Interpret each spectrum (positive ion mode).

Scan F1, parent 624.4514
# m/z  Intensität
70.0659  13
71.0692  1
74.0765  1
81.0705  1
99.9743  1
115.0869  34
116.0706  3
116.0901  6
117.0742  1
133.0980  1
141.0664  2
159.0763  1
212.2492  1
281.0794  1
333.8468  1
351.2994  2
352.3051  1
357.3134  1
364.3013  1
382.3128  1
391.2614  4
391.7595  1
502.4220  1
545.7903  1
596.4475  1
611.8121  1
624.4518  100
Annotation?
Not annotated. RT = 78.3 min

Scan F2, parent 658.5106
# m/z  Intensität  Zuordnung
57.0709  32  C4H9+
69.0708  3
71.0864  31  C5H11+
73.0656  6  C4H9O+
85.1019  26  C6H13+
87.0447  9  C4H7O2+
89.0604  100  C4H9O2+
97.1018  3
99.1174  3
113.1326  2
117.0911  5  C6H13O2+
127.1483  3
130.0865  3
131.0698  3
133.0860  54  C6H13O3+
177.1122  13  C8H17O4+
626.4530  3
What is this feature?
Tentatively C13-Alcohol-10-ethoxylate, CCCCCCCCCCCCCOCCOCCOCCOCCOCCOCCOCCOCCOCCOCCO or a related isomer (C33H68O11, [M+NH4]+). Class: Organooxygen compounds. RT = 77.6 min.
Ranked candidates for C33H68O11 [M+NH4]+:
C13-Alcohol-10-ethoxylate, CCCCCCCCCCCCCOCCOCCOCCOCCOCCOCCOCCOCCOCCOCCO (0.38)
CC(C)CCCCCCCCCCOCCOCCOCCOCCOCCOCCOCCOCCOCCOCCO (0.04)
something else (0.58)

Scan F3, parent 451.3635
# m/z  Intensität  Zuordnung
57.0709  34  C4H9+
69.0708  3
71.0864  31  C5H11+
73.0657  6  C4H9O+
83.0863  2
85.1019  21  C6H13+
87.0447  3
89.0603  100
97.1017  2
99.1174  3
117.0914  2
130.0861  2
133.0860  30
177.1124  5
Which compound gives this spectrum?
Tentatively Hexaethylene glycol monododecyl ether, CCCCCCCCCCCCOCCOCCOCCOCCOCCOCCO or a related isomer (C24H50O7, [M+H]+). RT = 77.5 min.
Ranked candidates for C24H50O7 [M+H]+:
Hexaethylene glycol monododecyl ether, CCCCCCCCCCCCOCCOCCOCCOCCOCCOCCO (0.56)
something else (0.44)

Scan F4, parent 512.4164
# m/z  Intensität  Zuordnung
57.0709  28  C4H9+
71.0864  27  C5H11+
73.0655  7  C4H9O+
85.1018  20  C6H13+
87.0447  3
89.0603  100  C4H9O2+
97.1017  3
99.1174  4
111.1172  2
117.0914  3
130.0863  2
133.0860  45  C6H13O3+
177.1120  9  C8H17O4+
What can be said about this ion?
Tentatively Dodecylheptaglycol, CCCCCCCCCCCCOCCOCCOCCOCCOCCOCCOCCO or a related isomer (C26H54O8, [M+NH4]+). RT = 77.4 min.
Ranked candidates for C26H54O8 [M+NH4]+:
Dodecylheptaglycol, CCCCCCCCCCCCOCCOCCOCCOCCOCCOCCOCCO (0.53)
something else (0.47)

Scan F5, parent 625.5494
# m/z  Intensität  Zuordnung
70.0659  34  C4H8N+
95.0860  2
115.0868  100  C5H11N2O+
116.0708  9  C5H10NO2+
133.0972  4  C5H13N2O2+
141.0658  2
159.0768  2
347.3052  8
357.3103  4  C20H41N2O3+
365.3158  17  C22H41N2O2+
366.3000  8  C22H40NO3+
383.3265  11  C22H43N2O3+
401.3365  2
What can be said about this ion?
Likely formula C37H72N2O5 ([M+H]+, ion C37H73N2O5+). A better scan would help confirm this. RT = 78.7 min.
Ranked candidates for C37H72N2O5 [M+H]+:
Ornithine-containing lipid, CC(C)CCCCCCCCCCCC(=O)OC(CCCCCCCCCCCC(C)C)CC(=O)NC(CCCN)C(=O)O (0.12)
CCCCCCCCCCCCCCC(CC(=O)NC(CCCN)C(=O)O)OC(=O)CCCCCCCCCCCC(C)C (in silico) (0.05)
something else (0.83)

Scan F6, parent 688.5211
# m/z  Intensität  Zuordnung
57.0709  25  C4H9+
69.0707  3
71.0864  24  C5H11+
73.0656  9  C4H9O+
85.1019  16  C6H13+
87.0449  8  C4H7O2+
89.0603  100  C4H9O2+
99.1173  3
113.1332  2
117.0913  7  C6H13O2+
133.0860  37  C6H13O3+
177.1121  9  C8H17O4+
Which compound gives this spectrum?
Tentatively CCCCCCCCCCCCOCCOCCOCCOCCOCCOCCOCCOCCOCCOCCOCCO or a related isomer (C34H70O12, [M+NH4]+). RT = 77.3 min.
Ranked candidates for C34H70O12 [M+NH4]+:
CCCCCCCCCCCCOCCOCCOCCOCCOCCOCCOCCOCCOCCOCCOCCO (0.57)
something else (0.43)

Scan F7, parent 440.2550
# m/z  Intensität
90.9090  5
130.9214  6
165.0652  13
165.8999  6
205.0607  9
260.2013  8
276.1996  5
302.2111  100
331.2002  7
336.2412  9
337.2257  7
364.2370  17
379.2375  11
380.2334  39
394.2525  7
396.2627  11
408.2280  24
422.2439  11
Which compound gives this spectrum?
Precursor loses H2O to 422.2439, CH4O to 408.2280, C2H4O2 to 380.2334. RT = 78.7 min

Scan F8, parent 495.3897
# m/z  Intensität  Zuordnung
57.0709  33  C4H9+
69.0708  3
71.0864  25  C5H11+
73.0657  6  C4H9O+
85.1018  24  C6H13+
87.0447  3
89.0603  100  C4H9O2+
97.1015  2
99.1174  3
113.1328  2
117.0912  3
133.0859  30  C6H13O3+
177.1121  5  C8H17O4+
Annotation?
Tentatively Dodecylheptaglycol, CCCCCCCCCCCCOCCOCCOCCOCCOCCOCCOCCO or a related isomer (C26H54O8, [M+H]+). RT = 77.5 min.
Ranked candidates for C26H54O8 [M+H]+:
Dodecylheptaglycol, CCCCCCCCCCCCOCCOCCOCCOCCOCCOCCOCCO (0.51)
something else (0.49)

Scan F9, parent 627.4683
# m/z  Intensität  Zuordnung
57.0708  29  C4H9+
69.0709  2
70.0662  3
71.0864  30  C5H11+
73.0657  9  C4H9O+
83.0864  2
85.1019  19  C6H13+
87.0446  8  C4H7O2+
89.0603  100  C4H9O2+
91.8762  2
97.1018  3
99.1175  4
113.1330  2
115.0869  14
117.0915  5  C6H13O2+
130.0867  2
133.0859  27  C6H13O3+
177.1125  4
Which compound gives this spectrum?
Tentatively CCCCCCCCCCCCOCCOCCOCCOCCOCCOCCOCCOCCOCCOCCO or a related isomer (C32H66O11, [M+H]+). RT = 77.3 min.
Ranked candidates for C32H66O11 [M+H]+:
CCCCCCCCCCCCOCCOCCOCCOCCOCCOCCOCCOCCOCCOCCO (0.50)
CC(C)CC(C)CC(CC(C)C)OCCOCCOCCOCCOCCOCCOCCOCCOCCOCCO (0.05)
something else (0.45)

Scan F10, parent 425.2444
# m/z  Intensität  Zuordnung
91.8771  3
225.1018  1  C14H13N2O+
309.2325  2  C21H29N2+ (loss of C4H4O4)
320.8932  1
337.2268  20  C22H29N2O+ (loss of C3H4O3)
347.2142  1  C23H27N2O+ (loss of C2H6O3)
365.2220  25  C23H29N2O2+ (loss of C2H4O2)
369.2513  6
393.2166  32  C24H29N2O3+ (loss of CH4O)
397.2477  20  C24H33N2O3+ (loss of CO)
397.9366  1
425.2434  100  C25H33N2O4+ (precursor)
What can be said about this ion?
Ion formula probably C25H33N2O4+. RT = 78.4 min

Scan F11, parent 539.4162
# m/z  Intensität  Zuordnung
57.0709  35  C4H9+
69.0707  2
71.0863  28  C5H11+
73.0657  7  C4H9O+
85.1019  19  C6H13+
87.0447  6  C4H7O2+
89.0603  100  C4H9O2+
97.1016  3
99.1173  3
111.1170  2
117.0912  3
133.0860  29  C6H13O3+
177.1118  6  C8H17O4+
Identity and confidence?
Likely Octaethylene glycol monododecyl ether, CCCCCCCCCCCCOCCOCCOCCOCCOCCOCCOCCOCCO or a close isomer (C28H58O9, [M+H]+). RT = 77.4 min.
Ranked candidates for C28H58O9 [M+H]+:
Octaethylene glycol monododecyl ether, CCCCCCCCCCCCOCCOCCOCCOCCOCCOCCOCCOCCO (0.72)
something else (0.28)

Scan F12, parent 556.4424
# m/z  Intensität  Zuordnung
57.0709  25  C4H9+
69.0707  3
71.0864  25  C5H11+
73.0656  5  C4H9O+
85.1019  18  C6H13+
87.0447  4
89.0603  100  C4H9O2+
97.1015  3
99.1171  4  C7H15+
111.1172  3
117.0912  4
133.0859  45  C6H13O3+
169.1947  3
177.1123  10  C8H17O4+
283.2628  9  C18H35O2+
300.2900  8  C18H38NO2+
556.4448  3  C28H62NO9+ (precursor)
Best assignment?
Likely Octaethylene glycol monododecyl ether, CCCCCCCCCCCCOCCOCCOCCOCCOCCOCCOCCOCCO or a close isomer (C28H58O9, [M+NH4]+). RT = 77.4 min.
Ranked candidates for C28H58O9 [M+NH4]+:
Octaethylene glycol monododecyl ether, CCCCCCCCCCCCOCCOCCOCCOCCOCCOCCOCCOCCO (0.74)
something else (0.26)

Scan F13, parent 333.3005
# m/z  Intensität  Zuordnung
57.0709  48  C4H9+
71.0864  49  C5H11+
85.1019  28  C6H13+
89.0603  100
99.1170  2
107.0708  5  C4H11O3+
130.0864  3
133.0861  11
151.0965  24  C6H15O4+ (loss of C13H26)
Identity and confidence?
Tentatively 2-[2-(2-tridecoxyethoxy)ethoxy]ethanol, CCCCCCCCCCCCCOCCOCCOCCO or a related isomer (C19H40O4, [M+H]+). Class: Organooxygen compounds. RT = 77.9 min.
Ranked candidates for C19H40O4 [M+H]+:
2-[2-(2-tridecoxyethoxy)ethoxy]ethanol, CCCCCCCCCCCCCOCCOCCOCCO (0.65)
2-[2-[2-(11-methyldodecoxy)ethoxy]ethoxy]ethanol, CC(C)CCCCCCCCCCOCCOCCOCCO (0.04)
something else (0.31)

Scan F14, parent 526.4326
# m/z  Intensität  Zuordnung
57.0709  25  C4H9+
71.0863  26  C5H11+
73.0655  5  C4H9O+
85.1019  16  C6H13+
87.0443  2
89.0603  100
99.1173  4  C7H15+
117.0912  3
133.0860  53
177.1120  14
183.2108  3
327.2015  4
469.7077  2
469.7719  3
469.8343  3
Annotation?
Tentatively CCCCCCCCCCCCCOCCOCCOCCOCCOCCOCCOCCO or a related isomer (C27H56O8, [M+NH4]+). RT = 78.1 min.
Ranked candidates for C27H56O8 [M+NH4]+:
CCCCCCCCCCCCCOCCOCCOCCOCCOCCOCCOCCO (0.69)
CC(C)CCCCCCCCCCOCCOCCOCCOCCOCCOCCOCCO (0.04)
something else (0.27)

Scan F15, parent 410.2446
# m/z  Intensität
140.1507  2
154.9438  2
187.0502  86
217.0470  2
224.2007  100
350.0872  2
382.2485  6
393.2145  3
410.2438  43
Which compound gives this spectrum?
Tentative formulas, best first: C24H32N3O3+, score 0.80. Top candidate: [M+H]+ of C24H31N3O3. Under C24H32N3O3+: assigned ions: 382.2485 C23H32N3O2+, 224.2007 C14H26NO+, 187.0502 C10H7N2O2+. RT = 78.8 min

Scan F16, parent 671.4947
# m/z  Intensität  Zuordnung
57.0709  28  C4H9+
71.0864  25  C5H11+
73.0656  9  C4H9O+
85.1019  18  C6H13+
87.0447  9  C4H7O2+
89.0603  100  C4H9O2+
91.8841  3
97.1016  4  C7H13+
99.1170  3
117.0911  4  C6H13O2+
131.0704  3
133.0860  25  C6H13O3+
177.1120  6  C8H17O4+
What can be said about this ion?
Tentatively CCCCCCCCCCCCOCCOCCOCCOCCOCCOCCOCCOCCOCCOCCOCCO or a related isomer (C34H70O12, [M+H]+). RT = 77.3 min.
Ranked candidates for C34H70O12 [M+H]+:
CCCCCCCCCCCCOCCOCCOCCOCCOCCOCCOCCOCCOCCOCCOCCO (0.53)
something else (0.47)

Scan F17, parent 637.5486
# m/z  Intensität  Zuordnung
70.0659  32  C4H8N+
81.0705  2
83.0862  2
115.0868  100  C5H11N2O+
116.0708  10  C5H10NO2+
133.0968  4  C5H13N2O2+
141.0659  2
159.0761  3
347.3060  2
351.3006  4  C21H39N2O2+
352.2842  3
359.3063  2
363.3011  2
365.3159  4
366.3010  3
369.3102  4
377.3160  5  C23H41N2O2+
378.3004  2
383.3260  3
395.3272  3
418.2463  3
Which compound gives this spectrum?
Likely formula C38H72N2O5 ([M+H]+, ion C38H73N2O5+). Class: Carboxylic acids and derivatives. RT = 78.8 min.
Ranked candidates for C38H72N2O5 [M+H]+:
CCCCCCCCC=CC(CCCCCCC(=O)NC(CCCN)C(=O)O)OC(=O)CCCCCCCCCCCCCC (0.17)
CCCCCCC=CCCCCCCCC(=O)OC(CCCCCCCC)CCCCCCCC(=O)NC(CCCN)C(=O)O (0.06)
something else (0.77)

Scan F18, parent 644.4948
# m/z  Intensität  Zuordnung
57.0709  30  C4H9+
71.0863  27  C5H11+
73.0658  9  C4H9O+
83.0863  2
85.1018  20  C6H13+
87.0447  7  C4H7O2+
89.0603  100  C4H9O2+
91.8833  3
97.1019  3
99.1173  3
111.1170  3
113.1327  3
117.0913  6  C6H13O2+
133.0860  42  C6H13O3+
177.1119  11  C8H17O4+
Annotation?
Tentatively CCCCCCCCCCCCOCCOCCOCCOCCOCCOCCOCCOCCOCCOCCO or a related isomer (C32H66O11, [M+NH4]+). Class: Organooxygen compounds. RT = 77.3 min.
Ranked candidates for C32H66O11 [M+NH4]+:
CCCCCCCCCCCCOCCOCCOCCOCCOCCOCCOCCOCCOCCOCCO (0.54)
something else (0.46)

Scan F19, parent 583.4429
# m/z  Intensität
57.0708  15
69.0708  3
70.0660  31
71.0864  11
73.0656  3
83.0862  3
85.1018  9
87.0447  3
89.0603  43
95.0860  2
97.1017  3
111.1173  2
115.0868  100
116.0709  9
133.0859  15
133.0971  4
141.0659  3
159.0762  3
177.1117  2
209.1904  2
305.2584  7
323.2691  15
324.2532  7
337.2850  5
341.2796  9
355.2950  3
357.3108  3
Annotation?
No confident match or formula. RT = 77.3 min

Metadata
Species: Streptomyces coelicolor
Acquired on: Diones UltiMate 3000
Preparation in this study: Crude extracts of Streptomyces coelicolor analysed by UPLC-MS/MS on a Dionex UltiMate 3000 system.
Dataset: Streptomyces data August 2019
